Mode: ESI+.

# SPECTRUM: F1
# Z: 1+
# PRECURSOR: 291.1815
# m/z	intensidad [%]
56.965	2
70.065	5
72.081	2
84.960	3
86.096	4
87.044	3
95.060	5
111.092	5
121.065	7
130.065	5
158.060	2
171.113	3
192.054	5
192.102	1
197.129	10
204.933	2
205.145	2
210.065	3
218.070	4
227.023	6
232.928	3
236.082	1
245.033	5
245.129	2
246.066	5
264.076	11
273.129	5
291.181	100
Low-mass fragments fit 171.113 C8H15N2O2+, 130.065 C9H8N+, 111.092 C6H11N2+, 95.060 C5H7N2+, 87.044 C4H7O2+, 86.096 C5H12N+, 72.081 C4H10N+, 70.065 C4H8N+. Often a marker: 130.065 (indole methylene), 86.096 (leucine or isoleucine immonium), 70.065 (proline immonium); isomers are possible. Formula: undetermined. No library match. Eluted at 1.4 min.

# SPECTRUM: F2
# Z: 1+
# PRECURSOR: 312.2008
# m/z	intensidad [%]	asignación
57.070	7	C4H9+
69.070	9	C5H9+
70.065	9
71.086	6	C5H11+
73.029	13	C3H5O2+
81.070	12	C6H9+
83.086	10	C6H11+
87.044	11	C4H7O2+
89.060	16	C4H9O2+
93.070	7	C7H9+
95.086	9	C7H11+
97.101	10	C7H13+
99.044	100	C5H7O2+
103.039	11	C4H7O3+
109.101	7	C8H13+
117.055	17	C5H9O3+ loss of C8H21NO4
121.101	7	C9H13+ loss of C4H17NO7
133.086	9
135.117	8	C10H15+ loss of C3H15NO7
139.087	7
161.081	17	C7H13O4+ loss of C6H17NO3
163.097	5	C7H15O4+ loss of C6H15NO3
225.123	8
247.242	8
249.133	33	C11H21O6+ loss of C2H9NO
265.252	5
267.143	21	C11H23O7+ loss of C2H7N
288.928	9
Best ion formula, uncertain: C13H30NO7+. A better scan would help confirm this. Eluted at 1.5 min.

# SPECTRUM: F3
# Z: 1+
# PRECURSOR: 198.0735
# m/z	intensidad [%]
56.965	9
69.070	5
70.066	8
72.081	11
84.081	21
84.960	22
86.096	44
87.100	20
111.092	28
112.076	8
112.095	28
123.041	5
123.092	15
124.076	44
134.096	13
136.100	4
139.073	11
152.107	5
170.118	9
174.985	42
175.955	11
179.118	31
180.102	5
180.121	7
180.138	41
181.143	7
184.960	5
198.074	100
Composition C7H13NNaO4+; not identified further. This ion alone may not settle the call. Eluted at 1.5 min.

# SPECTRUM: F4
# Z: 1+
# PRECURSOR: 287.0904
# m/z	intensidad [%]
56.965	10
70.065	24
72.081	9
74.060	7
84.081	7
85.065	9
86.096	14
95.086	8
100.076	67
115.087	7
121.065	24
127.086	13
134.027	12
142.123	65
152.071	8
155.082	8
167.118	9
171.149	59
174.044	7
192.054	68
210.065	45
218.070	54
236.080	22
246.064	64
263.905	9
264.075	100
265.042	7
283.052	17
Low-mass fragments fit 167.118 C9H15N2O+, 152.071 C8H10NO2+, 142.123 C8H16NO+, 121.065 C8H9O+, 115.087 C5H11N2O+, 95.086 C7H11+, 86.096 C5H12N+, 85.065 C5H9O+, 84.081 C5H10N+, 74.060 C3H8NO+, 72.081 C4H10N+, 70.065 C4H8N+. Often a marker: 70.065 (proline immonium); isomers are possible. Formula: undetermined. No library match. Eluted at 1.4 min.

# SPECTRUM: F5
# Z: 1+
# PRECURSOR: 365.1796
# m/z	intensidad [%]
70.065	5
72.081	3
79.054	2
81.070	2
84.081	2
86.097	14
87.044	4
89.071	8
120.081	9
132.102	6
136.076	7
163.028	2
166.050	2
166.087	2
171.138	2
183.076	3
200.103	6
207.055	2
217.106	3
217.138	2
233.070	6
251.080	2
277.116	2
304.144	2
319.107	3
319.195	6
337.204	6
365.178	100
Low-mass fragments fit 136.076 C8H10NO+, 120.081 C8H10N+, 89.071 C3H9N2O+, 87.044 C4H7O2+, 86.097 C5H12N+, 84.081 C5H10N+, 81.070 C6H9+, 79.054 C6H7+, 72.081 C4H10N+, 70.065 C4H8N+. Often a marker: 136.076 (tyrosine immonium), 120.081 (phenylalanine immonium), 86.097 (leucine or isoleucine immonium); isomers are possible. Formula: undetermined. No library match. Eluted at 1.5 min.

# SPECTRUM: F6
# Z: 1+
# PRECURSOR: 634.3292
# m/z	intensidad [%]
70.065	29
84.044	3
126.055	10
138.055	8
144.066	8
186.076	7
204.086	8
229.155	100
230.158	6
Low-mass fragments fit 144.066 C6H10NO3+, 126.055 C6H8NO2+, 70.065 C4H8N+. Often a marker: 70.065 (proline immonium); isomers are possible. Formula: undetermined. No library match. Eluted at 1.5 min.

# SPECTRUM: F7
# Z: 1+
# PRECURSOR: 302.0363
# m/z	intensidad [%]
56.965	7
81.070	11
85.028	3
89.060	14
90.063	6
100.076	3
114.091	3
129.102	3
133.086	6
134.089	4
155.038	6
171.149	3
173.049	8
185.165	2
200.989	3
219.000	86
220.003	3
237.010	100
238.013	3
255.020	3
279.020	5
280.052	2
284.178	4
Low-mass fragments fit 89.060 C4H9O2+, 81.070 C6H9+. Formula candidates: C11H13ClN3O3S+ (71% of fragment height). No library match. Eluted at 1.5 min.

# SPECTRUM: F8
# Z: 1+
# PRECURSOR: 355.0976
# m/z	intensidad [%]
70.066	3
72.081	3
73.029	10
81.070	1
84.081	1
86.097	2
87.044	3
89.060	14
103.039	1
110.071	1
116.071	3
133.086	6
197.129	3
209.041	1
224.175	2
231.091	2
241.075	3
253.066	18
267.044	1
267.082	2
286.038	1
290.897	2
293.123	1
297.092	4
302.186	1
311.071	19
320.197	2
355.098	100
Low-mass fragments fit 116.071 C5H10NO2+, 110.071 C5H8N3+, 103.039 C4H7O3+, 89.060 C4H9O2+, 87.044 C4H7O2+, 86.097 C5H12N+, 84.081 C5H10N+, 81.070 C6H9+, 73.029 C3H5O2+, 72.081 C4H10N+, 70.066 C4H8N+. Often a marker: 89.060 (polyethylene glycol unit), 70.066 (proline immonium); isomers are possible. Formula: undetermined. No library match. Eluted at 1.4 min.

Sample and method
Organism: Homo sapiens
Instrument: Q Exactive
Study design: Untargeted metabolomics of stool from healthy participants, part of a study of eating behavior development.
Material: stool
Extract: ethanol-water (9:1)
Method: C18 RP-UHPLC, Q Exactive, positive mode
Clinical group: healthy
Dataset: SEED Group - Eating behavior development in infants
